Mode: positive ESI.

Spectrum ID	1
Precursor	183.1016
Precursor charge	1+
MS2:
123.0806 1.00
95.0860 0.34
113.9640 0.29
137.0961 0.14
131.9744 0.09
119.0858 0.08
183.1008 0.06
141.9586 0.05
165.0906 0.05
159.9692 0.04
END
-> Likely formula C10H14O3 ([M+H]+, ion C10H15O3+). Retention time: 147 s.
Peaks: 183.1008 = C10H15O3+ precursor; 165.0906 = C10H13O2+ loss of H2O; 137.0961 = C9H13O+ loss of CH2O2; 119.0858 = C9H11+ loss of CH2O2 + H2O; 95.0860 = C7H11+ loss of C3H4O3

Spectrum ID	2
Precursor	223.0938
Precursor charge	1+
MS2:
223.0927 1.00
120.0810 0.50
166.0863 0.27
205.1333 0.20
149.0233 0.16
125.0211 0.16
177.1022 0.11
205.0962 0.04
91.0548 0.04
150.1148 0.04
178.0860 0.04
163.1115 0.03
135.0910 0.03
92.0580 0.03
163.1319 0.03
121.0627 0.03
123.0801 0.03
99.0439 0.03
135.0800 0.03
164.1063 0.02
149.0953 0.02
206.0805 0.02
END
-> Fragments with one fitting formula: 149.0233 C8H5O3+, 120.0810 C8H10N+, 99.0439 C5H7O2+. Commonly read as 149.0233 (phthalate), 120.0810 (phenylalanine immonium), though other structures fit. Formula: undetermined. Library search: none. Retention time: 148 s.

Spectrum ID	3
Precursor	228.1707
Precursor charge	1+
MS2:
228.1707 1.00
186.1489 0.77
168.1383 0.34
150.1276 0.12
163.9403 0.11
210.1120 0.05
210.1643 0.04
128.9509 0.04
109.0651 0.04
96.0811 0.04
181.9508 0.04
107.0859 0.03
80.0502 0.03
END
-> Best ion formula, uncertain: C11H22N3O2+. Retention time: 162 s.
Peaks: 228.1707 = C11H22N3O2+ precursor; 186.1489 = C10H20NO2+ loss of CH2N2; 168.1383 = C10H18NO+ loss of CH4N2O; 150.1276 = C10H16N+ loss of CH6N2O2; 109.0651 = C7H9O+ loss of C4H13N3O; 107.0859 = C8H11+ loss of C3H11N3O2; 96.0811 = C6H10N+ loss of C5H12N2O2; 80.0502 = C5H6N+ loss of C6H16N2O2

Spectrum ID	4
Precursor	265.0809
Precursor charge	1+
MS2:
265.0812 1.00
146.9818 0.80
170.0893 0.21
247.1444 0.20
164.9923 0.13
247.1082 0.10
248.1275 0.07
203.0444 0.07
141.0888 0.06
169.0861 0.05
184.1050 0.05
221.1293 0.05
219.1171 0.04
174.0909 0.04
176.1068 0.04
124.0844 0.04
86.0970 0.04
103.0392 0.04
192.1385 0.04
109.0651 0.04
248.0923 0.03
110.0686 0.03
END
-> [M+Na]+ of C8H19O6P; a weak lead is 2-butoxyethyl 2-hydroxyethyl hydrogen phosphate, CCCCOCCOP(=O)(O)OCCO or something close to it. Retention time: 171 s.
Structure candidates for C8H19O6P [M+Na]+, most likely first: 2-butoxyethyl 2-hydroxyethyl hydrogen phosphate, CCCCOCCOP(=O)(O)OCCO (0.28); not listed (0.72)
Peaks: 265.0812 = C8H19NaO6P+ precursor; 203.0444 = C6H13NaO4P+ loss of C2H6O2; 164.9923 = C2H7NaO5P+ loss of C6H12O; 146.9818 = C2H5NaO4P+ loss of C6H14O2; 141.0888 = C6H14NaO2+ loss of C2H5O4P; 109.0651 = C7H9O+ loss of CH10NaO5P; 103.0392 = C4H7O3+ loss of C4H12NaO3P

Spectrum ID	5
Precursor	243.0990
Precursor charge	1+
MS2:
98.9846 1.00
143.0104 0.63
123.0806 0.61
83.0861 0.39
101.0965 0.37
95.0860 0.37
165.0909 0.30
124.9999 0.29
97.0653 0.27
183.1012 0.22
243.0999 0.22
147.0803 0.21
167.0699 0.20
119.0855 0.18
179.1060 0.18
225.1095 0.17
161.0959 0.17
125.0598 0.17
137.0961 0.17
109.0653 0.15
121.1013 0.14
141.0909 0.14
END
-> Best ion formula, uncertain: C8H20O6P+. Retention time: 181 s.
Structure candidates for C8H19O6P [M+H]+, most likely first: 2-butoxyethyl 2-hydroxyethyl hydrogen phosphate, CCCCOCCOP(=O)(O)OCCO (0.43); not listed (0.57)
Peaks: 243.0999 = C8H20O6P+ precursor; 143.0104 = C2H8O5P+ loss of C6H12O; 141.0909 = C8H13O2+ loss of H7O4P; 125.0598 = C7H9O2+ loss of CH11O4P; 124.9999 = C2H6O4P+ loss of C6H14O2; 109.0653 = C7H9O+ loss of CH11O5P; 101.0965 = C6H13O+ loss of C2H7O5P; 98.9846 = H4O4P+ loss of C8H16O2; 97.0653 = C6H9O+ loss of C2H11O5P; 95.0860 = C7H11+ loss of CH9O6P; 83.0861 = C6H11+ loss of C2H9O6P

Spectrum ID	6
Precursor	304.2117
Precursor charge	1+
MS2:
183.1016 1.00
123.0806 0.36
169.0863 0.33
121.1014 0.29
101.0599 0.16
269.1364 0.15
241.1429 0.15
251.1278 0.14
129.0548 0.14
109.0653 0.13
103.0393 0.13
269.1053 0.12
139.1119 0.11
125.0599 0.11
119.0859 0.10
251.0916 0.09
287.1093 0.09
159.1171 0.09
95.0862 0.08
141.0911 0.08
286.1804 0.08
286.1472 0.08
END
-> Best ion formula, uncertain: C15H30NO5+. Retention time: 184 s.

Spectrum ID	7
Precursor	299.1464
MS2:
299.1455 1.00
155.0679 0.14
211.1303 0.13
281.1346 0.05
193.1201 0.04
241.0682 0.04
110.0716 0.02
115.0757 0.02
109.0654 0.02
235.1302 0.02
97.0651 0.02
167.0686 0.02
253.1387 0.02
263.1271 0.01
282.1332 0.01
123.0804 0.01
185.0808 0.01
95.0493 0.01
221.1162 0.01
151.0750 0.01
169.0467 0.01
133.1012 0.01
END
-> Best ion formula, uncertain: C13H24NaO6+. Retention time: 186 s.
Peaks: 299.1455 = C13H24NaO6+ precursor; 241.0682 = C9H14NaO6+ loss of C4H10; 235.1302 = C12H20NaO3+ loss of CH2O2 + H2O; 221.1162 = C11H18NaO3+ loss of C2H6O3; 211.1303 = C10H20NaO3+ loss of C3H4O3; 193.1201 = C10H18NaO2+ loss of C3H6O4; 185.0808 = C9H13O4+ loss of C4H11NaO2; 169.0467 = C6H10NaO4+ loss of C7H14O2; 167.0686 = C7H12NaO3+ loss of C6H12O3; 155.0679 = C6H12NaO3+ loss of C7H12O3; 151.0750 = C9H11O2+ loss of C4H13NaO4; 133.1012 = C10H13+ loss of C3H11NaO6; 115.0757 = C6H11O2+ loss of C7H13NaO4; 109.0654 = C7H9O+ loss of C6H15NaO5; 97.0651 = C6H9O+; 95.0493 = C6H7O+

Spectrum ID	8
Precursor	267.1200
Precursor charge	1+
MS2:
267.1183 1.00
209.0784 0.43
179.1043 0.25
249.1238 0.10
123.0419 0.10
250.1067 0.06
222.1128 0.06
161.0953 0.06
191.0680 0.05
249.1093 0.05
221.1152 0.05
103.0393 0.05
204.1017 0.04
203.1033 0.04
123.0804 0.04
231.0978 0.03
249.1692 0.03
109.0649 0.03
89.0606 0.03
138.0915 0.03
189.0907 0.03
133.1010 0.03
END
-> Precursor loses H2O to 249.1093, CH2O2 to 221.1152. Fragments with one fitting formula: 138.0915 C8H12NO+, 109.0649 C7H9O+, 103.0393 C4H7O3+. Formula: undetermined. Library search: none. Retention time: 194 s.

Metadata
Source given for the study: environmental samples
MS platform: Q Exactive
Preparation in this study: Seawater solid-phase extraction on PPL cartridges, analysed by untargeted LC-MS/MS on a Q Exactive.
Material: coastal sea water DOM
Extract: PPL solid-phase extraction
Dataset: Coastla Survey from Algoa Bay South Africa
